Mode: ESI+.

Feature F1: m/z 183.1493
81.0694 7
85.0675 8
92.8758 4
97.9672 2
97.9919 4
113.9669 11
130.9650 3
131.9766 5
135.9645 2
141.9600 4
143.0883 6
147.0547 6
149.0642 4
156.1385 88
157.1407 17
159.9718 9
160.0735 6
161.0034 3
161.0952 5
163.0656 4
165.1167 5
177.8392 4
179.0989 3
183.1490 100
C10H19N2O+; most likely C10H18N2O as [M+H]+. No structure assigned. This scan alone may not settle the call. (p = 0.92). tR 153 s.
Assigned peaks: m/z 81.0694 C6H9+; m/z 156.1385 C9H18NO+ loss of HCN; m/z 183.1490 C10H19N2O+ (precursor)

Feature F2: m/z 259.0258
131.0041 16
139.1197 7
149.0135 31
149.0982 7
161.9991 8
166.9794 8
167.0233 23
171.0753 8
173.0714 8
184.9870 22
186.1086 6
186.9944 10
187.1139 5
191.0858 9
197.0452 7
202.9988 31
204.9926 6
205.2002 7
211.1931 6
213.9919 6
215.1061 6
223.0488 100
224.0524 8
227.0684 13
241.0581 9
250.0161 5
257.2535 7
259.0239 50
Likely iron adduct ion: FeC9H15O5+. This scan alone may not settle the call. (p = 0.68). tR 181 s.

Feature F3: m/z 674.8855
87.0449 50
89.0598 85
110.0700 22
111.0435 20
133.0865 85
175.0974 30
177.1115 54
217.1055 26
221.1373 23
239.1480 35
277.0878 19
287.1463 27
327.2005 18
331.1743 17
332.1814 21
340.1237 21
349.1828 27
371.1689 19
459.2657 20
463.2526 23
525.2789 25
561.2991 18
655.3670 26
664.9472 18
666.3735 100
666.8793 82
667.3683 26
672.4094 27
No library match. No formula scored well. Fragments with one fitting formula: 133.0865 C6H13O3+, 89.0598 C4H9O2+, 87.0449 C4H7O2+. Possible markers: 133.0865 (polyethylene glycol unit), 89.0598 (polyethylene glycol unit). tR 144 s.

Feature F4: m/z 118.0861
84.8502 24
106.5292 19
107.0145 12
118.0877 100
Best ion formula, uncertain: C5H12NO2+. This scan alone may not settle the call. tR 154 s.

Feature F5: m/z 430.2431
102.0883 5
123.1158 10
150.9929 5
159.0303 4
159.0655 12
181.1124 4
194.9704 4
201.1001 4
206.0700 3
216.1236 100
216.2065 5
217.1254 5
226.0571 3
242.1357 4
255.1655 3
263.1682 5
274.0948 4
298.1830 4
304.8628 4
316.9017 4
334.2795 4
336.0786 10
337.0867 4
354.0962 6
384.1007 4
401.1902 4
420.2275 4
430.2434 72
Best ion formula, uncertain: C21H36NO8+. This scan alone may not settle the call. (p = 0.82). tR 135 s.
Assigned peaks: m/z 123.1158 C9H15+; m/z 159.0655 C7H11O4+; m/z 216.1236 C10H18NO4+; m/z 430.2434 C21H36NO8+ (precursor)

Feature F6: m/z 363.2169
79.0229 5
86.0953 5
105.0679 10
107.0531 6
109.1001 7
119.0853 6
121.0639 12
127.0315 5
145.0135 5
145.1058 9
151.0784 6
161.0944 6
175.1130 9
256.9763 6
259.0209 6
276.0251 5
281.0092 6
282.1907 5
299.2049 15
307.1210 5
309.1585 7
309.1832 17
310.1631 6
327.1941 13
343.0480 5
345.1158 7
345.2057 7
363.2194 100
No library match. No formula scored well. Precursor loses H2O to 345.2057. Fragments with one fitting formula: 119.0853 C9H11+, 86.0953 C5H12N+. Possible markers: 86.0953 (leucine or isoleucine immonium). tR 163 s.

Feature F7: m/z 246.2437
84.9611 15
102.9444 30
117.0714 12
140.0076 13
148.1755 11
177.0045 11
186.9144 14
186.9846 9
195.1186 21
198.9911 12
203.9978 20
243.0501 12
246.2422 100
Best ion formula, uncertain: C14H32NO2+. This scan alone may not settle the call. tR 167 s.

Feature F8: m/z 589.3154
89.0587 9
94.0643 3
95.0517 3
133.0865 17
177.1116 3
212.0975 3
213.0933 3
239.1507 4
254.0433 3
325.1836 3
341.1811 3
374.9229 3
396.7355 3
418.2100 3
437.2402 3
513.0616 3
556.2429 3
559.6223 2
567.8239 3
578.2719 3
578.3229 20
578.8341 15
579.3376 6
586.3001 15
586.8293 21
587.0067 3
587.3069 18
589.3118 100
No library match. No formula scored well. Fragments with one fitting formula: 133.0865 C6H13O3+, 89.0587 C4H9O2+. Possible markers: 133.0865 (polyethylene glycol unit), 89.0587 (polyethylene glycol unit). tR 139 s.

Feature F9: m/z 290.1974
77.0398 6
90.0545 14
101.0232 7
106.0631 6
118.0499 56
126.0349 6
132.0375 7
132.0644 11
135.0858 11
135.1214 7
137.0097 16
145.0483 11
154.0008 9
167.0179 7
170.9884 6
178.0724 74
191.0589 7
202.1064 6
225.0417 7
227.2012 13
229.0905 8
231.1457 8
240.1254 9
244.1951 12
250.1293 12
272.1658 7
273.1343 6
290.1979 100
C14H28NO5+; most likely C14H27NO5 as [M+H]+. No structure assigned. This scan alone may not settle the call. (p = 0.76). tR 159 s.
Assigned peaks: m/z 77.0398 C6H5+; m/z 90.0545 C3H8NO2+; m/z 101.0232 C4H5O3+; m/z 118.0499 C4H8NO3+; m/z 132.0644 C5H10NO3+; m/z 178.0724 C6H12NO5+; m/z 202.1064 C9H16NO4+ loss of C5H12O; m/z 290.1979 C14H28NO5+ (precursor)

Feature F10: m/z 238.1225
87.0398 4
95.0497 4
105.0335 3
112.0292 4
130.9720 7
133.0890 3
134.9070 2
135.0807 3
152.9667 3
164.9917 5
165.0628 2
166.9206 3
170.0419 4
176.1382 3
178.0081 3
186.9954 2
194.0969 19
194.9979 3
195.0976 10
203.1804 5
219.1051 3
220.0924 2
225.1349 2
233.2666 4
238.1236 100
Best ion formula, uncertain: C16H16NO+. tR 127 s.

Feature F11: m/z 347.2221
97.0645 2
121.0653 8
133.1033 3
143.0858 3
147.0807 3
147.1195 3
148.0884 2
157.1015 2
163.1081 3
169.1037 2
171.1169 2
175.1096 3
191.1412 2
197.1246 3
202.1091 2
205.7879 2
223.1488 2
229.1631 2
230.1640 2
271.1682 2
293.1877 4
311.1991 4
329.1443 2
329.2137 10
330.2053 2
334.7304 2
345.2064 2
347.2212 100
C21H31O4+; most likely C21H30O4 as [M+H]+. No structure assigned. tR 170 s.

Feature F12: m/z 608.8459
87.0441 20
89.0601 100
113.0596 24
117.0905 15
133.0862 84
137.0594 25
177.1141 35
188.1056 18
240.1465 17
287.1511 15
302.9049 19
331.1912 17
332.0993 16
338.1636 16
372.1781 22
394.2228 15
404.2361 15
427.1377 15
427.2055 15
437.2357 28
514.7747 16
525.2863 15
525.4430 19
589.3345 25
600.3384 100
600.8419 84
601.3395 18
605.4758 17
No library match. No formula scored well. Fragments with one fitting formula: 89.0601 C4H9O2+, 87.0441 C4H7O2+. Possible markers: 89.0601 (polyethylene glycol unit). tR 141 s.

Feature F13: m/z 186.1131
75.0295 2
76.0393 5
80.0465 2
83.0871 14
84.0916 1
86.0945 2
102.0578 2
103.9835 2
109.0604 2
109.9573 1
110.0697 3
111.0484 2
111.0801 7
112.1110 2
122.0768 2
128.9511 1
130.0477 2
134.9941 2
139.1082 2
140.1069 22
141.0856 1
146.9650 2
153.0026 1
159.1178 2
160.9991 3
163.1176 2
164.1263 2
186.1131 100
C9H16NO3+; most likely C9H15NO3 as [M+H]+. No structure assigned. (p = 0.88). tR 130 s.
Assigned peaks: m/z 76.0393 C2H6NO2+; m/z 111.0801 C7H11O+ loss of C2H5NO2; m/z 112.1110 C7H14N+ loss of C2H2O3; m/z 140.1069 C8H14NO+ loss of CH2O2; m/z 186.1131 C9H16NO3+ (precursor)

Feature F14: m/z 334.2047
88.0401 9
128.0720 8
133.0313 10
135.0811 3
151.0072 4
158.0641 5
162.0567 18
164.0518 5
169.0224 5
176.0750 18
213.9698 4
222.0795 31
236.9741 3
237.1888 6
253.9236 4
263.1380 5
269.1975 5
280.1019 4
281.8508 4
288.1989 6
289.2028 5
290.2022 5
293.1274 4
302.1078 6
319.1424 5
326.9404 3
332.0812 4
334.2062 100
C16H32NO4S+; most likely C16H31NO4S as [M+H]+. No structure assigned. This scan alone may not settle the call. (p = 0.91). tR 173 s.
Assigned peaks: m/z 88.0401 C3H6NO2+; m/z 133.0313 C5H9O2S+; m/z 135.0811 C9H11O+; m/z 151.0072 C4H7O4S+; m/z 158.0641 C7H12NOS+; m/z 164.0518 C9H10NS+; m/z 176.0750 C7H14NO2S+; m/z 222.0795 C8H16NO4S+; m/z 288.1989 C15H30NO2S+ loss of CH2O2; m/z 334.2062 C16H32NO4S+ (precursor)

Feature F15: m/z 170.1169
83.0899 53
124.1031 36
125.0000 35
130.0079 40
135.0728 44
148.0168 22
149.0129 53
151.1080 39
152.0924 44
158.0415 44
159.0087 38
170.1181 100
The ion is C9H16NO2+. This scan alone may not settle the call. Some main peaks are unassigned, so the spectrum may be mixed. tR 126 s.

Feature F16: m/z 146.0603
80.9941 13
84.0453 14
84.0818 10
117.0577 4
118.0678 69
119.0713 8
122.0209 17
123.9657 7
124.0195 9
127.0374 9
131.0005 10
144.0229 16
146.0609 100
The ion is C9H8NO+. This scan alone may not settle the call. tR 140 s.

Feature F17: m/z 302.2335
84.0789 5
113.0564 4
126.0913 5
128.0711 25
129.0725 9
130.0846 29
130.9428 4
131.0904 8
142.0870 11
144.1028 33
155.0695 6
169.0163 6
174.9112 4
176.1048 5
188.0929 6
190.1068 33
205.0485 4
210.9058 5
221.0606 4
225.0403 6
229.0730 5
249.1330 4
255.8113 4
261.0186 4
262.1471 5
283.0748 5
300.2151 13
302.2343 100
Best ion formula, uncertain: C16H32NO4+. tR 170 s.

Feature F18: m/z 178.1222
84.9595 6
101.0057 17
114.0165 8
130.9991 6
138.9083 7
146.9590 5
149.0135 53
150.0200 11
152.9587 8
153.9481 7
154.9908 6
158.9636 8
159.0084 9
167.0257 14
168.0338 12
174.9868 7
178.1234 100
The ion is C11H16NO+. This scan alone may not settle the call. tR 180 s.

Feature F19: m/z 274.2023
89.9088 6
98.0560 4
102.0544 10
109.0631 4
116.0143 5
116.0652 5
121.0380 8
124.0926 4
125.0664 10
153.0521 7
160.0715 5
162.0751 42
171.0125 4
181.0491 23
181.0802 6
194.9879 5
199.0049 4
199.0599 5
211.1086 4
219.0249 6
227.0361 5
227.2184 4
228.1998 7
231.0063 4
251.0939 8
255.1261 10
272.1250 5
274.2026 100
Best ion formula, uncertain: C14H28NO4+. This scan alone may not settle the call. tR 163 s.

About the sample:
Organism or sample type: Mus musculus
Mass spectrometer: maXis
Health: autism spectrum disorder model
Project: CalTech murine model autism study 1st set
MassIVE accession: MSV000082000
